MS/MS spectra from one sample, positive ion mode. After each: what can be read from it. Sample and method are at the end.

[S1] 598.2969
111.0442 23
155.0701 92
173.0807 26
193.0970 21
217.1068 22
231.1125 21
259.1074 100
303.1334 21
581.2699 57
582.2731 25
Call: Ion formula probably C28H44N3O11+. Estimated probability 0.67. Observed at 4.2 min.
Peak formulas, by exact mass: 581.2699 C28H41N2O11+ (loss of NH3); 303.1334 C16H19N2O4+; 259.1074 C14H15N2O3+; 231.1125 C13H15N2O2+; 217.1068 C10H17O5+; 193.0970 C10H13N2O2+; 173.0807 C8H13O4+; 111.0442 C6H7O2+

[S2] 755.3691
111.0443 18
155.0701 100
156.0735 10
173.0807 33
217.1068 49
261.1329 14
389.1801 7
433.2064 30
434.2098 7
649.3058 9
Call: C34H59O18+; most likely C34H58O18 as [M+H]+. No structure assigned. Estimated probability 0.72. Observed at 4.2 min.
Peak formulas, by exact mass: 649.3058 C30H49O15+; 433.2064 C20H33O10+; 389.1801 C18H29O9+; 261.1329 C12H21O6+; 217.1068 C10H17O5+; 173.0807 C8H13O4+; 111.0443 C6H7O2+

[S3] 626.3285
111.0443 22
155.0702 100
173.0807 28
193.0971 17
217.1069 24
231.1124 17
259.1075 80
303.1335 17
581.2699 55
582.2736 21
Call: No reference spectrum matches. No formula scored well. Losses from the precursor: C2H7N to 581.2699. Small ions: 111.0443 C6H7O2+. Observed at 4.2 min.

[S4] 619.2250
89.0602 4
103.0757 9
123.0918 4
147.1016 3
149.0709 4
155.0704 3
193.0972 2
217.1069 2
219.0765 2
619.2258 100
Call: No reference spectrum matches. No formula scored well. Small ions: 123.0918 C7H11N2+, 103.0757 C5H11O2+, 89.0602 C4H9O2+. Observed at 4.2 min.

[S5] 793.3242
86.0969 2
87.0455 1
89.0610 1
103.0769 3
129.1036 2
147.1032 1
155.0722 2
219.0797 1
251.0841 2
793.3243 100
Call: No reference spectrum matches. No formula scored well. Small ions: 86.0969 C5H12N+. Observed at 4.2 min.

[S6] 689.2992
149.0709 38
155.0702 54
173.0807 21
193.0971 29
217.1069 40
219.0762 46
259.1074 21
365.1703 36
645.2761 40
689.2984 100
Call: The ion is C30H50NaO16+. This ion alone may not settle the call. Observed at 4.2 min.

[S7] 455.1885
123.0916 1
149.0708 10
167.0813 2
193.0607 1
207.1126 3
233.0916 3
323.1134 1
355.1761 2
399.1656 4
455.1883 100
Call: The ion is C20H32NaO10+. This ion alone may not settle the call. Observed at 4.2 min.

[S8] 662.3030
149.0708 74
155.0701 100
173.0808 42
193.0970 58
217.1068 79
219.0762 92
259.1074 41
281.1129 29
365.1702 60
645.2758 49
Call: Ion formula probably C31H44N5O11+. Estimated probability 0.63. Observed at 4.3 min.
Peak formulas, by exact mass: 645.2758 C31H41N4O11+ (loss of NH3); 281.1129 C13H17N2O5+; 259.1074 C14H15N2O3+; 219.0762 C11H11N2O3+; 217.1068 C10H17O5+; 193.0970 C10H13N2O2+; 173.0808 C8H13O4+; 149.0708 C8H9N2O+

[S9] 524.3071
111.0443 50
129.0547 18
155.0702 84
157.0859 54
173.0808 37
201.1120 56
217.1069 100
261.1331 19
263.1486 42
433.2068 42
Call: Ion formula probably C24H46NO11+. Estimated probability 0.54. Observed at 4.3 min.
Peak formulas, by exact mass: 263.1486 C12H23O6+; 261.1331 C12H21O6+; 217.1069 C10H17O5+; 201.1120 C10H17O4+; 173.0808 C8H13O4+; 157.0859 C8H13O3+; 129.0547 C6H9O3+; 111.0443 C6H7O2+

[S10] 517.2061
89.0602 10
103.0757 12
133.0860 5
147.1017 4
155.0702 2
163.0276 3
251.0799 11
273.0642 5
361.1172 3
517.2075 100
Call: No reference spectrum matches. No formula scored well. Small ions: 103.0757 C5H11O2+, 89.0602 C4H9O2+. Observed at 4.3 min.

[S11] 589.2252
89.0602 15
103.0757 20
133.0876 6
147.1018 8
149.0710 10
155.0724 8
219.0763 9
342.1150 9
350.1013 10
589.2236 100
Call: Ion formula probably C25H42KO13+. This ion alone may not settle the call. Observed at 4.3 min.

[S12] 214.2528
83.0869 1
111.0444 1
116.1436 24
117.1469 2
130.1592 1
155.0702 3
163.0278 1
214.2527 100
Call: The ion is C14H32N+. Class: Organonitrogen compounds. A better scan would help confirm this. Estimated probability 0.98. Observed at 4.3 min.
Peak formulas, by exact mass: 214.2527 C14H32N+ precursor; 130.1592 C8H20N+ (loss of C6H12); 116.1436 C7H18N+ (loss of C7H14)

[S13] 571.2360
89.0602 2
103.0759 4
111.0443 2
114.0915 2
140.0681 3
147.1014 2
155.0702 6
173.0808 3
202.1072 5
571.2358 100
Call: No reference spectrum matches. No formula scored well. Small ions: 114.0915 C6H12NO+, 111.0443 C6H7O2+, 103.0759 C5H11O2+, 89.0602 C4H9O2+. Observed at 4.3 min.

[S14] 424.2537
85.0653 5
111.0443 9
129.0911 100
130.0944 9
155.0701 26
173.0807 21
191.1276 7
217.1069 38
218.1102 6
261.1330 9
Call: C19H38NO9+; most likely C19H34O9 as [M+NH4]+. No structure assigned. Estimated probability 0.87. Observed at 4.4 min.
Peak formulas, by exact mass: 261.1330 C12H21O6+; 217.1069 C10H17O5+; 191.1276 C9H19O4+; 173.0807 C8H13O4+; 129.0911 C7H13O2+; 111.0443 C6H7O2+; 85.0653 C5H9O+

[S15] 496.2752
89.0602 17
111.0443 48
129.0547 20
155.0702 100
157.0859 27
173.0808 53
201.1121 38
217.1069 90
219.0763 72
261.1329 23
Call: Ion formula probably C22H42NO11+. Estimated probability 0.55. Observed at 4.4 min.
Peak formulas, by exact mass: 261.1329 C12H21O6+; 217.1069 C10H17O5+; 201.1121 C10H17O4+; 173.0808 C8H13O4+; 157.0859 C8H13O3+; 129.0547 C6H9O3+; 111.0443 C6H7O2+; 89.0602 C4H9O2+

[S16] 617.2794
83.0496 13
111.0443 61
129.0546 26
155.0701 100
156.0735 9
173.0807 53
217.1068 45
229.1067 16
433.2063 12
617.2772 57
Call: Ion formula probably C27H46NaO14+. This ion alone may not settle the call. Estimated probability 0.73. Observed at 4.4 min.
Peak formulas, by exact mass: 617.2772 C27H46NaO14+ precursor; 229.1067 C11H17O5+; 217.1068 C10H17O5+; 173.0807 C8H13O4+; 129.0546 C6H9O3+; 111.0443 C6H7O2+; 83.0496 C5H7O+

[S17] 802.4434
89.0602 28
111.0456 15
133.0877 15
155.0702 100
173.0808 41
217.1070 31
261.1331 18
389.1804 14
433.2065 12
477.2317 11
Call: Ion formula probably C36H68NO18+. Estimated probability 0.81. Observed at 4.4 min.
Peak formulas, by exact mass: 477.2317 C22H37O11+; 433.2065 C20H33O10+; 389.1804 C18H29O9+; 261.1331 C12H21O6+; 217.1070 C10H17O5+; 173.0808 C8H13O4+; 89.0602 C4H9O2+

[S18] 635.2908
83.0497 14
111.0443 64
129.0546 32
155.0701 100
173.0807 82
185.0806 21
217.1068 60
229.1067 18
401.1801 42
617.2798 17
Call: C29H47O15+; most likely C29H46O15 as [M+H]+. No structure assigned. Estimated probability 0.86. Observed at 4.4 min.
Peak formulas, by exact mass: 617.2798 C29H45O14+ (loss of H2O); 401.1801 C19H29O9+; 229.1067 C11H17O5+; 217.1068 C10H17O5+; 185.0806 C9H13O4+; 173.0807 C8H13O4+; 129.0546 C6H9O3+; 111.0443 C6H7O2+; 83.0497 C5H7O+

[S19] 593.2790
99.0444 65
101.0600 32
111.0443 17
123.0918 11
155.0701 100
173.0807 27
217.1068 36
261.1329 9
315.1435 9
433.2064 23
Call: Ion formula probably C27H45O14+. This ion alone may not settle the call. Estimated probability 0.76. Observed at 4.4 min.
Peak formulas, by exact mass: 433.2064 C20H33O10+; 315.1435 C15H23O7+; 261.1329 C12H21O6+; 217.1068 C10H17O5+; 173.0807 C8H13O4+; 111.0443 C6H7O2+; 101.0600 C5H9O2+; 99.0444 C5H7O2+

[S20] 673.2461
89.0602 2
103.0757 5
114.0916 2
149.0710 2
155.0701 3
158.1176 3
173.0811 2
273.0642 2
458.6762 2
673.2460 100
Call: Ion formula probably C29H46KO15+. This ion alone may not settle the call. Observed at 4.4 min.

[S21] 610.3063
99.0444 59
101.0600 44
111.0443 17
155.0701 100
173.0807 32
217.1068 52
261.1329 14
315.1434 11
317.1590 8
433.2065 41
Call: C27H48NO14+; most likely C27H44O14 as [M+NH4]+. No structure assigned. Estimated probability 0.81. Observed at 4.4 min.
Peak formulas, by exact mass: 433.2065 C20H33O10+; 317.1590 C15H25O7+; 315.1434 C15H23O7+; 261.1329 C12H21O6+; 217.1068 C10H17O5+; 173.0807 C8H13O4+; 111.0443 C6H7O2+; 101.0600 C5H9O2+; 99.0444 C5H7O2+

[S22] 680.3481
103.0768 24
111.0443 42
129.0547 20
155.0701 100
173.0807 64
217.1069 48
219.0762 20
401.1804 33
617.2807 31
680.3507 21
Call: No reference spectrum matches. No formula scored well. Small ions: 111.0443 C6H7O2+. Observed at 4.4 min.

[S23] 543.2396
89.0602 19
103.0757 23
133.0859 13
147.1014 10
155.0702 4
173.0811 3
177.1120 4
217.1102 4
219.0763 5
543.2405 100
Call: C24H40NaO12+; most likely C24H40O12 as [M+Na]+. No structure assigned. Class: Carboxylic acids and derivatives. This ion alone may not settle the call. Estimated probability 0.82. Observed at 4.5 min.
Peak formulas, by exact mass: 543.2405 C24H40NaO12+ precursor; 177.1120 C8H17O4+; 173.0811 C8H13O4+; 147.1014 C7H15O3+; 133.0859 C6H13O3+; 103.0757 C5H11O2+; 89.0602 C4H9O2+

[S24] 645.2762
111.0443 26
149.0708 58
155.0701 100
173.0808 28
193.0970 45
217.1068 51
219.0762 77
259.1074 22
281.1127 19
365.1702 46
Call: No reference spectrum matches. No formula scored well. Small ions: 111.0443 C6H7O2+. Observed at 4.5 min.

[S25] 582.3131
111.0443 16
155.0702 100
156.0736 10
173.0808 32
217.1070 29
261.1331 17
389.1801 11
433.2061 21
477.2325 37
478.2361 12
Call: Ion formula probably C26H48NO13+. Estimated probability 0.54. Observed at 4.5 min.
Peak formulas, by exact mass: 477.2325 C22H37O11+; 433.2061 C20H33O10+; 389.1801 C18H29O9+; 261.1331 C12H21O6+; 217.1070 C10H17O5+; 173.0808 C8H13O4+; 111.0443 C6H7O2+

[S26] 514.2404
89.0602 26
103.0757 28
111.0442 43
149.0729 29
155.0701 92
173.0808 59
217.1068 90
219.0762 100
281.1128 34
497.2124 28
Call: Ion formula probably C23H36N3O10+. Estimated probability 0.53. Observed at 4.5 min.
Peak formulas, by exact mass: 497.2124 C23H33N2O10+ (loss of NH3); 281.1128 C13H17N2O5+; 219.0762 C11H11N2O3+; 217.1068 C10H17O5+; 173.0808 C8H13O4+; 111.0442 C6H7O2+; 103.0757 C5H11O2+; 89.0602 C4H9O2+

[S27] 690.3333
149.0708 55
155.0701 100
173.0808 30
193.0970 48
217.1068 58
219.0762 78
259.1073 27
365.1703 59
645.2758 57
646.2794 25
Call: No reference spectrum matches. No formula scored well. Losses from the precursor: C2H7N to 645.2758. Observed at 4.5 min.

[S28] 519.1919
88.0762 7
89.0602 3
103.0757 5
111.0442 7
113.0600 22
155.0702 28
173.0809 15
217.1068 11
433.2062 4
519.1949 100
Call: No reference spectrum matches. No formula scored well. Small ions: 113.0600 C6H9O2+, 111.0442 C6H7O2+, 103.0757 C5H11O2+, 89.0602 C4H9O2+, 88.0762 C4H10NO+. Observed at 4.5 min.

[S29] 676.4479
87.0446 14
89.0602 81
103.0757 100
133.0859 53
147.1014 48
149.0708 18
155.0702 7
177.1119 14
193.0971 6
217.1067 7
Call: C31H66NO14+; most likely C31H62O14 as [M+NH4]+. No structure assigned. Estimated probability 0.75. Observed at 4.5 min.
Peak formulas, by exact mass: 217.1067 C10H17O5+; 177.1119 C8H17O4+; 147.1014 C7H15O3+; 133.0859 C6H13O3+; 103.0757 C5H11O2+; 89.0602 C4H9O2+; 87.0446 C4H7O2+

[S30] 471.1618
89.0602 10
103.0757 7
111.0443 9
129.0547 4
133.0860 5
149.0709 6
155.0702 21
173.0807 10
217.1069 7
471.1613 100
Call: Ion formula probably C20H32KO10+. Estimated probability 0.56. Observed at 4.5 min.
Structure candidates for C20H32O10 [M+K]+, most likely first: 1,4,7,14,17,20-hexaoxacyclohexacosane-8,13,21,26-tetrone, O=C1CCCCC(=O)OCCOCCOC(=O)CCCCC(=O)OCCOCCO1, p=0.44; something else, p=0.56
Peak formulas, by exact mass: 471.1613 C20H32KO10+ precursor; 217.1069 C10H17O5+; 173.0807 C8H13O4+; 133.0860 C6H13O3+; 129.0547 C6H9O3+; 111.0443 C6H7O2+; 103.0757 C5H11O2+; 89.0602 C4H9O2+

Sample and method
Source: Homo sapiens
Acquired on: Q Exactive
Preparation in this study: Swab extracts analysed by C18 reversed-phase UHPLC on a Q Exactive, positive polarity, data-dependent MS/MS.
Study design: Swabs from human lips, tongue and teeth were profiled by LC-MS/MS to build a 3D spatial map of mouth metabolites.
Material: mouth swab
Method: C18 RP-UHPLC, Q Exactive, positive mode
Data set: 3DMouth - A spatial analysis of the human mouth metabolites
Keywords: Human, Swab, Mouth, Teeth
